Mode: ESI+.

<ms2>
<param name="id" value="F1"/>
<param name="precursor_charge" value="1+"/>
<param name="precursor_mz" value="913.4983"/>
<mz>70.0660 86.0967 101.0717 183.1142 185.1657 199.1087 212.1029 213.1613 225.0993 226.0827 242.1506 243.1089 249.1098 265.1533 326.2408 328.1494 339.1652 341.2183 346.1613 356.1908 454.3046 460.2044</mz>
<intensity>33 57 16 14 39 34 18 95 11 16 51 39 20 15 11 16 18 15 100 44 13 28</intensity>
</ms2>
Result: Small ions: 101.0717 C4H9N2O+, 86.0967 C5H12N+. Observed at 480 s. Collision energy 30.

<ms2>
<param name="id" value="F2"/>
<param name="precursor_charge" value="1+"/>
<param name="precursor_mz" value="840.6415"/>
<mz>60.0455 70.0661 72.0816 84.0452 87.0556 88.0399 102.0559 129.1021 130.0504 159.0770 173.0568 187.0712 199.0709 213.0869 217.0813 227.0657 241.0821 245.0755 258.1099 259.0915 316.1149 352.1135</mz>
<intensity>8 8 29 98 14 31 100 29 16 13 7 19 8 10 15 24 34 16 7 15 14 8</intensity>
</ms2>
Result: Small ions: 173.0568 C6H9N2O4+, 159.0770 C6H11N2O3+, 130.0504 C5H8NO3+, 88.0399 C3H6NO2+, 87.0556 C3H7N2O+, 72.0816 C4H10N+. The spectrum may be mixed. Observed at 494 s. Collision energy 30.

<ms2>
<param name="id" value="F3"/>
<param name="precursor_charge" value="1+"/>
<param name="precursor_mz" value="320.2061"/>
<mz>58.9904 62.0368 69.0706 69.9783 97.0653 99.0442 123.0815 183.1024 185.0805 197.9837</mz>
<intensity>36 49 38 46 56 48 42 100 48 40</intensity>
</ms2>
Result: Ion formula probably C15H30NO6+. This ion alone may not settle the call. Much of the strong signal is not assigned to this ion. Observed at 497 s. Collision energy 30.

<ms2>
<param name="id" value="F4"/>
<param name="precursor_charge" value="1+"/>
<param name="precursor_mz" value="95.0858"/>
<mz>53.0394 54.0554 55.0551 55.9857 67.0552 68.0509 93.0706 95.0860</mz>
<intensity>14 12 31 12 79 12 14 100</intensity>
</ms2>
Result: Losses from the precursor: C2H4 to 67.0552, C3H6 to 53.0394. Small ions: 93.0706 C7H9+. Observed at 518 s. Collision energy 30.

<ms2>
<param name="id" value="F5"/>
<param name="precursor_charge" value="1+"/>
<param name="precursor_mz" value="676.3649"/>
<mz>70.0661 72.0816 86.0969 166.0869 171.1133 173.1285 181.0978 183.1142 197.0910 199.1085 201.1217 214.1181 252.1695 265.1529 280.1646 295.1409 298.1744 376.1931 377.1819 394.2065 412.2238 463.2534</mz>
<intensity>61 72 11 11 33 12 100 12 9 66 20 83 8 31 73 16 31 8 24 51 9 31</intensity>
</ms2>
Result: Ion formula probably C32H50N7O9+. The call may need more than this one scan. (p = 0.68). Observed at 533 s. Collision energy 30.
Peak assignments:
  463.2534: C18H35N6O8+
  412.2238: C23H30N3O4+
  394.2065: C13H28N7O7+
  377.1819: C17H29O9+
  376.1931: C24H26NO3+
  295.1409: C13H19N4O4+
  214.1181: C7H14N6O2+•
  199.1085: C9H15N2O3+
  183.1142: C9H15N2O2+
  181.0978: C9H13N2O2+
  173.1285: C8H17N2O2+
  171.1133: C8H15N2O2+
  166.0869: C9H12NO2+
  86.0969: C5H12N+
  72.0816: C4H10N+
  70.0661: C4H8N+

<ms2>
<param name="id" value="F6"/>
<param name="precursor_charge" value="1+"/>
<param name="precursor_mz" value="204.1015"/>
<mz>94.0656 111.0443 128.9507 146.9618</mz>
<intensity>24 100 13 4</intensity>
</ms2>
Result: Ion formula probably C12H14NO2+. The call may need more than this one scan. (p = 0.83). Observed at 544 s. Collision energy 30.
Peak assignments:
  111.0443: C6H7O2+ loss of C6H7N
  94.0656: C6H8N+ loss of C6H6O2
Ranked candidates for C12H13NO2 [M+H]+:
  [5-(anilinomethyl)furan-2-yl]methanol, OCc1ccc(CNc2ccccc2)o1: 0.13
  none of these: 0.87

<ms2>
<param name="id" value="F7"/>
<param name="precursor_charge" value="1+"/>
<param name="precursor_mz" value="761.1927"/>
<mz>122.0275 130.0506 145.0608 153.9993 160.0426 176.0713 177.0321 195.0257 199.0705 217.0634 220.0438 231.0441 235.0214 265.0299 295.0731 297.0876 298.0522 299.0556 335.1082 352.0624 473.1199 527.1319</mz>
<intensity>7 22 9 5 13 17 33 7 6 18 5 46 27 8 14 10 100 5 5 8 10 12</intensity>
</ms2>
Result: Small ions: 145.0608 C5H9N2O3+, 130.0506 C5H8NO3+. Observed at 557 s. Collision energy 30.

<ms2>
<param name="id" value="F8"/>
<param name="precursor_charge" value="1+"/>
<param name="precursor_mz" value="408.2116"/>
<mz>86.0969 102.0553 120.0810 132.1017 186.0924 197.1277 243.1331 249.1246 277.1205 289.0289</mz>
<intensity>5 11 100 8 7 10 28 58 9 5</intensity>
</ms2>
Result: Ion C20H30N3O6+, likely [M+H]+ of C20H29N3O6; structure open. Likely class: Polypeptides. (p = 0.97). Observed at 572 s. Collision energy 30.
Peak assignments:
  249.1246: C13H17N2O3+ loss of C7H13NO3
  186.0924: C12H12NO+
  132.1017: C6H14NO2+
  120.0810: C8H10N+
  102.0553: C4H8NO2+
  86.0969: C5H12N+
Ranked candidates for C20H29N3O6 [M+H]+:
  Phe-Glu-Leu, CC(C)CC(NC(=O)C(CCC(=O)O)NC(=O)C(N)Cc1ccccc1)C(=O)O: 0.30
  Phe-Glu-Ile, CCC(C)C(NC(=O)C(CCC(=O)O)NC(=O)C(N)Cc1ccccc1)C(=O)O: 0.14
  none of these: 0.56

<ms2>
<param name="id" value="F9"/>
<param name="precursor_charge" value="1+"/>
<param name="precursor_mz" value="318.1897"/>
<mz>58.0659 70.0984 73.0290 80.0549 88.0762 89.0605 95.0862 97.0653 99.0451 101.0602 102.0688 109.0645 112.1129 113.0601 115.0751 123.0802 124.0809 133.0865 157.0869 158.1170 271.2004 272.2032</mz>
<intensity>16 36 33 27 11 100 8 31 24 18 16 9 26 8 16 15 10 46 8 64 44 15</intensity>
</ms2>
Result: Ion formula C15H28NO6+; adduct and structure open. This scan alone may not settle the call. (p = 0.90). Observed at 574 s. Collision energy 30.
Peak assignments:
  157.0869: C8H13O3+ loss of C7H15NO3
  133.0865: C6H13O3+ loss of C9H15NO3
  123.0802: C8H11O+ loss of C7H17NO5
  115.0751: C6H11O2+
  113.0601: C6H9O2+
  109.0645: C7H9O+
  101.0602: C5H9O2+
  99.0451: C5H7O2+
  97.0653: C6H9O+
  95.0862: C7H11+
  89.0605: C4H9O2+
  73.0290: C3H5O2+

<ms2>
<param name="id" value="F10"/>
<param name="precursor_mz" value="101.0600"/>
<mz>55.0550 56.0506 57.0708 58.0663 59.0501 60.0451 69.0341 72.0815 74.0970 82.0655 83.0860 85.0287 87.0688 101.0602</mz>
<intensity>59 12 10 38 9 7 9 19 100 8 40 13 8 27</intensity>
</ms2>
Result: Losses from the precursor: CH2O2 to 55.0550. Small ions: 85.0287 C4H5O2+, 69.0341 C4H5O+, 60.0451 C2H6NO+. Observed at 581 s. Collision energy 30.

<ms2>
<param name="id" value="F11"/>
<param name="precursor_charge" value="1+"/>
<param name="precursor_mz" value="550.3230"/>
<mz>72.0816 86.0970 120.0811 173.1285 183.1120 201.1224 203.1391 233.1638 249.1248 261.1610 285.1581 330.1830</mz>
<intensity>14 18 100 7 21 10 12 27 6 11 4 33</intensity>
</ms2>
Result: Small ions: 120.0811 C8H10N+, 86.0970 C5H12N+. Observed at 585 s. Collision energy 30.

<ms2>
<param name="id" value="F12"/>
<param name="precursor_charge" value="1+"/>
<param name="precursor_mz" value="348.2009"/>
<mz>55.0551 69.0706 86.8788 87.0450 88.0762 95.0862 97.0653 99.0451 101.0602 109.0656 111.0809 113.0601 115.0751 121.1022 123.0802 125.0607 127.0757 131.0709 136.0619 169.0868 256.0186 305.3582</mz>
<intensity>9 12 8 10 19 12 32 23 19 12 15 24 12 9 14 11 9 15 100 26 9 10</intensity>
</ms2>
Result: Ion formula probably C16H30NO7+. The call may need more than this one scan. (p = 0.74). Observed at 595 s. Collision energy 30.
Peak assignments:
  169.0868: C9H13O3+ loss of C7H17NO4
  131.0709: C6H11O3+
  127.0757: C7H11O2+
  125.0607: C7H9O2+
  123.0802: C8H11O+
  121.1022: C9H13+
  115.0751: C6H11O2+
  113.0601: C6H9O2+
  111.0809: C7H11O+
  109.0656: C7H9O+
  101.0602: C5H9O2+
  99.0451: C5H7O2+
  97.0653: C6H9O+
  95.0862: C7H11+
  87.0450: C4H7O2+
  69.0706: C5H9+
  55.0551: C4H7+

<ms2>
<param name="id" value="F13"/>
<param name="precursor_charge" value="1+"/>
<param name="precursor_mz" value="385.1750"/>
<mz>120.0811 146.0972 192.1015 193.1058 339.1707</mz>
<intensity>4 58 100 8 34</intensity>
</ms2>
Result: Losses from the precursor: CH2O2 to 339.1707. Small ions: 146.0972 C10H12N+. Observed at 596 s. Collision energy 30.

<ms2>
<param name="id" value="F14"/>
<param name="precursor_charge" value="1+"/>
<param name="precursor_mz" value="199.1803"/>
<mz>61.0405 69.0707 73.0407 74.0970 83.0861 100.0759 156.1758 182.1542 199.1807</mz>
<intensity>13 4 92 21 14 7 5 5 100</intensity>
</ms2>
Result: Ion C11H23N2O+, likely [M+H]+ of C11H22N2O; structure open. (p = 0.89). Observed at 604 s. Collision energy 30.
Peak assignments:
  199.1807: C11H23N2O+ (precursor)
  182.1542: C11H20NO+ loss of NH3
  156.1758: C10H22N+ loss of HNCO
  100.0759: C5H10NO+ loss of C6H13N
  83.0861: C6H11+ loss of C5H12N2O
  74.0970: C4H12N+ loss of C7H11NO
  73.0407: C2H5N2O+ loss of C9H18
  69.0707: C5H9+ loss of C6H14N2O
Ranked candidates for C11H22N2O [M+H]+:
  3-cyclohexyl-1,1-diethylurea, CCN(CC)C(=O)NC1CCCCC1: 0.10
  none of these: 0.90

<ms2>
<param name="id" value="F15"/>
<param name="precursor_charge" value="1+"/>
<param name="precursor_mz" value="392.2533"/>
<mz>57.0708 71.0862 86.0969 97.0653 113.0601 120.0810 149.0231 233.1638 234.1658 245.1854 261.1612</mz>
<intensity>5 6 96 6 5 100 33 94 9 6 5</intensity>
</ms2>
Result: [M+H]+ of C21H33N3O4; a weak lead is Phe-Leu-Leu, CC(C)CC(NC(=O)C(CC(C)C)NC(=O)C(N)Cc1ccccc1)C(=O)O or something close to it. Likely class: Polypeptides. (p = 0.52). Observed at 612 s. Collision energy 30.
Peak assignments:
  261.1612: C15H21N2O2+ loss of C6H13NO2
  149.0231: C8H5O3+
  120.0810: C8H10N+
  113.0601: C6H9O2+
  97.0653: C6H9O+
  86.0969: C5H12N+
  71.0862: C5H11+
  57.0708: C4H9+
Ranked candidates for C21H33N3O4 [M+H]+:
  Phe-Leu-Leu, CC(C)CC(NC(=O)C(CC(C)C)NC(=O)C(N)Cc1ccccc1)C(=O)O: 0.33
  Phe-Leu-Ile, CCC(C)C(NC(=O)C(CC(C)C)NC(=O)C(N)Cc1ccccc1)C(=O)O: 0.14
  Phe-Ile-Leu, CCC(C)C(NC(=O)C(N)Cc1ccccc1)C(=O)NC(CC(C)C)C(=O)O: 0.08
  Phe-Ile-Ile, CCC(C)C(NC(=O)C(NC(=O)C(N)Cc1ccccc1)C(C)CC)C(=O)O: 0.05
  none of these: 0.40

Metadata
Sample origin: Homo sapiens
MS platform: Agilent 6545 QTOF
Preparation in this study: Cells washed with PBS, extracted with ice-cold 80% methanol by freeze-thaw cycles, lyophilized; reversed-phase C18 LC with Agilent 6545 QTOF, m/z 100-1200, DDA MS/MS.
This injection: material: breast cancer cells; strain: MDA-MB-231; extract: 80% methanol; genotype: control (empty vector); chromatography: Reversed phase; Agilent InfityLab Poroshell 120 SB-C18 (100 x 2.1mm, 2.7um)
Project: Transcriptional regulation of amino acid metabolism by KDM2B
